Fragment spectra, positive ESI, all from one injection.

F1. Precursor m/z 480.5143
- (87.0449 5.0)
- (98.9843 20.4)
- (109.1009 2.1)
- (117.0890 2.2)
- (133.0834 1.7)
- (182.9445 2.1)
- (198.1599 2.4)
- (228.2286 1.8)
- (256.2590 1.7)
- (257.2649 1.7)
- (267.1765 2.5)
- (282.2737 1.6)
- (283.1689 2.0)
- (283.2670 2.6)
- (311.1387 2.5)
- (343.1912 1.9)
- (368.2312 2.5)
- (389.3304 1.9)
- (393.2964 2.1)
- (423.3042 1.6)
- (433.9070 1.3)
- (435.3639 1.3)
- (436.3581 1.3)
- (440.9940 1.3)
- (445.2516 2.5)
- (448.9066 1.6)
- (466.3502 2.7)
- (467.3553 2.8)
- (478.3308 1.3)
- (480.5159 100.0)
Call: Best ion formula, uncertain: C32H66NO+. A better scan would help confirm this. RT = 564 s

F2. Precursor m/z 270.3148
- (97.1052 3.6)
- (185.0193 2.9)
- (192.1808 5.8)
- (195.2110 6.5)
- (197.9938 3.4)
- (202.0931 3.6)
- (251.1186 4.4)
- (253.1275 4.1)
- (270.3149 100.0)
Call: Best ion formula, uncertain: C18H40N+. RT = 557 s

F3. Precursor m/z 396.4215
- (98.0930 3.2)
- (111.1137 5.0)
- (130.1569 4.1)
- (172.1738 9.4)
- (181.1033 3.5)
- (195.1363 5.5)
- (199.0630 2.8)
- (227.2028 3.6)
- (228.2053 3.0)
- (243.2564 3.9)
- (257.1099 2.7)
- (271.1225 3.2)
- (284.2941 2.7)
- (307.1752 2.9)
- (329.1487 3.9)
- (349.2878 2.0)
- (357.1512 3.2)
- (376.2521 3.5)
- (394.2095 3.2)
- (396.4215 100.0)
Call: Best ion formula, uncertain: C26H54NO+. A better scan would help confirm this. RT = 563 s

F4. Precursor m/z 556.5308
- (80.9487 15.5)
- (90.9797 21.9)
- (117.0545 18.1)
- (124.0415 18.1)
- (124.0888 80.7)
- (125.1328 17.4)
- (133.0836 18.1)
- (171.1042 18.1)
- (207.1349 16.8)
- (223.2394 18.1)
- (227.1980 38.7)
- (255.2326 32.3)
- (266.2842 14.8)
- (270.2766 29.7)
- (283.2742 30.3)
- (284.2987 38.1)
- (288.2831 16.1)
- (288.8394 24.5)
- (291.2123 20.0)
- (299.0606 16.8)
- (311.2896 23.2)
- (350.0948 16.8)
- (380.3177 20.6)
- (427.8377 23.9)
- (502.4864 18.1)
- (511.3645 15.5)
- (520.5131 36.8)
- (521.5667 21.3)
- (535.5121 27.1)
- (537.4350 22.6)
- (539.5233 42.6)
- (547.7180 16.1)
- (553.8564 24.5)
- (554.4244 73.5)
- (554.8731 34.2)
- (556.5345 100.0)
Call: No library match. Formula: undetermined. Fragments with one fitting formula: 125.1328 C9H17+, 117.0545 C5H9O3+. RT = 560 s

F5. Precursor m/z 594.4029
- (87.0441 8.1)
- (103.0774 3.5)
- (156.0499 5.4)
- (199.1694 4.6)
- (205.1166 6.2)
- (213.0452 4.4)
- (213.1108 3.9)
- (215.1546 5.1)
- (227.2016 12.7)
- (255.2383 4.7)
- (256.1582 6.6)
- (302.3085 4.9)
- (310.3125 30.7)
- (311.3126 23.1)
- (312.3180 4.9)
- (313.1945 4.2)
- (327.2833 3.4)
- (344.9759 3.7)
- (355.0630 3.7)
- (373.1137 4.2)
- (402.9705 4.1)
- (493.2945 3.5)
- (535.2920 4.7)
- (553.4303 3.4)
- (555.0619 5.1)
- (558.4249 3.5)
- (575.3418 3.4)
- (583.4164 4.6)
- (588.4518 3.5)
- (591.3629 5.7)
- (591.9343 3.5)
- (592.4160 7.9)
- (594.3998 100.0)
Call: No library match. Formula: undetermined. Precursor loses HCl to 558.4249. Fragments with one fitting formula: 87.0441 C4H7O2+. RT = 568 s

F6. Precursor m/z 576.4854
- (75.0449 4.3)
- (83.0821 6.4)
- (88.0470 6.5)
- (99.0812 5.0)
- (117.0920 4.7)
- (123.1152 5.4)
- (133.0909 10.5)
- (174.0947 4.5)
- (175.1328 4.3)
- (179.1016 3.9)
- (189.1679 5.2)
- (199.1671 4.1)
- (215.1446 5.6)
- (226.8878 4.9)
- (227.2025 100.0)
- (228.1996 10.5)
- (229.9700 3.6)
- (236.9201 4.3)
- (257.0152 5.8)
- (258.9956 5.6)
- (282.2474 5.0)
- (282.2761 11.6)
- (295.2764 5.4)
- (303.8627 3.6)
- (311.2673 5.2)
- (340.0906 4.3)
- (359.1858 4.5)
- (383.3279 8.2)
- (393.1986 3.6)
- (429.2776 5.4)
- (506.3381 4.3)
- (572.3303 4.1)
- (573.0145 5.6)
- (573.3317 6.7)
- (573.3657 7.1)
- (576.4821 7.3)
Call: Best ion formula, uncertain: C32H66NO7+. A better scan would help confirm this. RT = 551 s

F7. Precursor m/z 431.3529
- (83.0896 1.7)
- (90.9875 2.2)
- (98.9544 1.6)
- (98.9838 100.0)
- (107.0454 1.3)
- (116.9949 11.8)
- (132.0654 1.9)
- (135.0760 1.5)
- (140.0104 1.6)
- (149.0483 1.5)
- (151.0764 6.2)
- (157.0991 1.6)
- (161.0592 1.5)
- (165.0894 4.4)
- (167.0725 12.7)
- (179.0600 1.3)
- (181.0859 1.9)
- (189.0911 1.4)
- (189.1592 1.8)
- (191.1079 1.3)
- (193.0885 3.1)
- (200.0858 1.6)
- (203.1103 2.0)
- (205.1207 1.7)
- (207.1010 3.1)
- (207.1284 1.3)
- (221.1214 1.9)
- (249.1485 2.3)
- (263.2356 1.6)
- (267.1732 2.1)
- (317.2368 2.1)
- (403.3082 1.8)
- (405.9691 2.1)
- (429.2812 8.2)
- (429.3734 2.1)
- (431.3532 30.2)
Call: Best ion formula, uncertain: C28H47O3+. A better scan would help confirm this. Some main peaks are unassigned, so the spectrum may be mixed. RT = 551 s

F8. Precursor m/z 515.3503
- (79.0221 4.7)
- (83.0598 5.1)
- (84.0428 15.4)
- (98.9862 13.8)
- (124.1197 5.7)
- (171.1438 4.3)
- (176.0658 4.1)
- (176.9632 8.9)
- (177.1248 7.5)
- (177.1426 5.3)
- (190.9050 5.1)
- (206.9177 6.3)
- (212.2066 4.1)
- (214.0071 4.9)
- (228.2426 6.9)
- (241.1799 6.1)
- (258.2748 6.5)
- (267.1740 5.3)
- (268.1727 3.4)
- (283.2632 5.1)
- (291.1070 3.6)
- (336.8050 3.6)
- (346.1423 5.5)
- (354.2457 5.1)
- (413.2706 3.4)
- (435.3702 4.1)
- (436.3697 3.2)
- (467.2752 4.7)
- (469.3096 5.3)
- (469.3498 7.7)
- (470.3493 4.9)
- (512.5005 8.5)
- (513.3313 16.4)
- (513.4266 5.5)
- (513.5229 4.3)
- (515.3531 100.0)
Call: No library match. Formula: undetermined. Precursor loses C2H6O to 469.3096. Fragments with one fitting formula: 83.0598 C4H7N2+. RT = 561 s

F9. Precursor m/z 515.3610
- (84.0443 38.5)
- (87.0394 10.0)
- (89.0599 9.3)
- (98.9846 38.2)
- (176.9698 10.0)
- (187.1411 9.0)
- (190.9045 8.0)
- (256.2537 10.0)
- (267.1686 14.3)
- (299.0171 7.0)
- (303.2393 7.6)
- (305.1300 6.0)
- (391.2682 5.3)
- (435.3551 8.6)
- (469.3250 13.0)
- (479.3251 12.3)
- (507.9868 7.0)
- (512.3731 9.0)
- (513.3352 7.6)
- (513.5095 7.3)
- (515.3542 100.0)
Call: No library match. Formula: undetermined. Fragments with one fitting formula: 89.0599 C4H9O2+, 84.0443 C4H6NO+. RT = 567 s

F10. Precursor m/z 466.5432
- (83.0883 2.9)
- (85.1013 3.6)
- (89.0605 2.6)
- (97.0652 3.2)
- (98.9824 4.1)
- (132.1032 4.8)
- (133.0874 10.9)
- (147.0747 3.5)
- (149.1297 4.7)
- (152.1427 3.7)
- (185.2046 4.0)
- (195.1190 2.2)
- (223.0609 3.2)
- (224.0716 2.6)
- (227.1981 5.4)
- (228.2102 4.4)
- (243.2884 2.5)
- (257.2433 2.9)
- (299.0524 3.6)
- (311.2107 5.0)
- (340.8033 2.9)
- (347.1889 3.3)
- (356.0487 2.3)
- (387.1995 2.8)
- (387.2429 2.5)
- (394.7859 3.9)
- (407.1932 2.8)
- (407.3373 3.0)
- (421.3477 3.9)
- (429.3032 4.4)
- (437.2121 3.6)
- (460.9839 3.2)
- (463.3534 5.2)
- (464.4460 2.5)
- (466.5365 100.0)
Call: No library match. Formula: undetermined. Fragments with one fitting formula: 152.1427 C10H18N+, 97.0652 C6H9O+, 89.0605 C4H9O2+, 85.1013 C6H13+. RT = 554 s

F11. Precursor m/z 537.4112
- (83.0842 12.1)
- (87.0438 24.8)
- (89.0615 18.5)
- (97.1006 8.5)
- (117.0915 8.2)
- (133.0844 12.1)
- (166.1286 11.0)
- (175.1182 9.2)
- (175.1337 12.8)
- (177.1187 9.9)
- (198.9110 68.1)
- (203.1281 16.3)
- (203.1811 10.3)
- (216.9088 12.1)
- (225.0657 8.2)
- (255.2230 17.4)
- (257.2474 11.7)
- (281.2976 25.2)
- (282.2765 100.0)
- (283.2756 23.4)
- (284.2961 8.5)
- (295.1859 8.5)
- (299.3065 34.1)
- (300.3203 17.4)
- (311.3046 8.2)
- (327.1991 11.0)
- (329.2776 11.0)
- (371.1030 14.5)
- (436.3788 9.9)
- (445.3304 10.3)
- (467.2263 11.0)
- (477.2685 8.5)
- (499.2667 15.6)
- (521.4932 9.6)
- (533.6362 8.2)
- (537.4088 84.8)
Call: Best ion formula, uncertain: C30H58NaO6+. This ion alone may not settle the call. Some main peaks are unassigned, so the spectrum may be mixed. RT = 556 s

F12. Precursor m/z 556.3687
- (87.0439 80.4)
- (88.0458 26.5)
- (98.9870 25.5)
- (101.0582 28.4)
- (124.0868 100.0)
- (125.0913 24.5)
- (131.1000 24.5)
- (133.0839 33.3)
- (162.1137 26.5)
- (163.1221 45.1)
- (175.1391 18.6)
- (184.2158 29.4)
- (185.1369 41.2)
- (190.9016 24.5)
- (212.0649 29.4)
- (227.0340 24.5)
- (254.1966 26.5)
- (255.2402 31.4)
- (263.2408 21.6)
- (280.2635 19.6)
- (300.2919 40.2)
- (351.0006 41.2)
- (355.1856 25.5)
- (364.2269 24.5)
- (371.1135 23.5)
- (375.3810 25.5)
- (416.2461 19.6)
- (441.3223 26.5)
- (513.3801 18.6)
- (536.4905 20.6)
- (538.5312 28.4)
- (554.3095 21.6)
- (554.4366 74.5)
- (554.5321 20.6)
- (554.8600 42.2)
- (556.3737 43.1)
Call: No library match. Formula: undetermined. Fragments with one fitting formula: 163.1221 C10H15N2+, 87.0439 C4H7O2+. RT = 562 s

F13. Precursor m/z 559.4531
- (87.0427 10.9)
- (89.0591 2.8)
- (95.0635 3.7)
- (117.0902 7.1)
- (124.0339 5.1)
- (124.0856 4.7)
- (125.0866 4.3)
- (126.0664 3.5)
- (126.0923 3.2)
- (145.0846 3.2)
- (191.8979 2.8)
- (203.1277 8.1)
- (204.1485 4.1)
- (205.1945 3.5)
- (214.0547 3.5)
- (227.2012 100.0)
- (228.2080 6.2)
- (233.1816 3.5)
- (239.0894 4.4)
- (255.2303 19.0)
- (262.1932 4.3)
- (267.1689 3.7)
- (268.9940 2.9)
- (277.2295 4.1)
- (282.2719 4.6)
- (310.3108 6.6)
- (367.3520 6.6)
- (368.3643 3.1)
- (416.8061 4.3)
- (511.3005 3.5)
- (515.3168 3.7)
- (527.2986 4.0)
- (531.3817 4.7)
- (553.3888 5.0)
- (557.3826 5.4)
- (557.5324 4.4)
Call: Likely formula C32H62O7 ([M+H]+, ion C32H63O7+). A better scan would help confirm this. RT = 550 s.
Annotated peaks: 255.2303 = C16H31O2+; 227.2012 = C14H27O2+; 203.1277 = C10H19O4+; 117.0902 = C6H13O2+
Chance of each structure: CCCCCCCCCCCC(=O)OCCOCCOCCOCCOC(=O)CCCCCCCCCCC as [M+H]+: 41%; CCCCCCCCCCCC(=O)OCCOCCOCCOCCOCCOCCOCCCCCCCC as [M+H-H2O]+: 6%; not listed: 53%

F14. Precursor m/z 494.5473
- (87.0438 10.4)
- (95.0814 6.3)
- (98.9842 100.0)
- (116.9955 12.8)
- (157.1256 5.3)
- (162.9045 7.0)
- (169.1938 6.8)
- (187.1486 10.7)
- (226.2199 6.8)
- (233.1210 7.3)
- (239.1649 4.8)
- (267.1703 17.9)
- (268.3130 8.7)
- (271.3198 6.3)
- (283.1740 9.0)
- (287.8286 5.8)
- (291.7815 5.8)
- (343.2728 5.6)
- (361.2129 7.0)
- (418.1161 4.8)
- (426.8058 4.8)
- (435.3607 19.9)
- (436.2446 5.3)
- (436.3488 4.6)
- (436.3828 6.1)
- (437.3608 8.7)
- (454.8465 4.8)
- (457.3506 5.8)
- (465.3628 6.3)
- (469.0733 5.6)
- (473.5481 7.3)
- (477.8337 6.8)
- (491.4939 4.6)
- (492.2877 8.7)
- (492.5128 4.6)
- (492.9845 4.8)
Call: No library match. Formula: undetermined. Fragments with one fitting formula: 169.1938 C12H25+, 87.0438 C4H7O2+. RT = 568 s

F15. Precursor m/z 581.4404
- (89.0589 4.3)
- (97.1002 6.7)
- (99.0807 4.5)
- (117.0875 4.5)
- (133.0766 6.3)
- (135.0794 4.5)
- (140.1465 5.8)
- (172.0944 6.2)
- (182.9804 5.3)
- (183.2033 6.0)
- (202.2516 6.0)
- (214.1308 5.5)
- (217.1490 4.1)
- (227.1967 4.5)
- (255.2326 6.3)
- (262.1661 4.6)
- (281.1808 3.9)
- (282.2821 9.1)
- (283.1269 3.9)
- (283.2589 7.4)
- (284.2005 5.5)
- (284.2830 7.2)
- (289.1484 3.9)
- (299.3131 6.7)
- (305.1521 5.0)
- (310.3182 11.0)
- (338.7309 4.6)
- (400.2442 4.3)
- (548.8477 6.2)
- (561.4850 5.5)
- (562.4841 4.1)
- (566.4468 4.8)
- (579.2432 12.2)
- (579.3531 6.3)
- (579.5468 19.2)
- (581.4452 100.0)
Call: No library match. Formula: undetermined. Fragments with one fitting formula: 99.0807 C6H11O+, 97.1002 C7H13+, 89.0589 C4H9O2+. RT = 549 s

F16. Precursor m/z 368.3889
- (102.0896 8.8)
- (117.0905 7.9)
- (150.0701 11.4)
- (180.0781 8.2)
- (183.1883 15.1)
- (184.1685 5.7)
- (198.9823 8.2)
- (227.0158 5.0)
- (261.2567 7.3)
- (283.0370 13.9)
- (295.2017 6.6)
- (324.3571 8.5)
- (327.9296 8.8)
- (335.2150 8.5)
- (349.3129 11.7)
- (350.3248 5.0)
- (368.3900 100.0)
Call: Best ion formula, uncertain: C24H50NO+. A better scan would help confirm this. RT = 569 s

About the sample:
Source: Homo sapiens
MS platform: maXis
Study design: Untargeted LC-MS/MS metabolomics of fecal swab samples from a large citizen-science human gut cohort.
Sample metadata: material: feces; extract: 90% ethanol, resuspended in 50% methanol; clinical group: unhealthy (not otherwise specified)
Title: AmericanGut3K dataset
Tags: Fecal
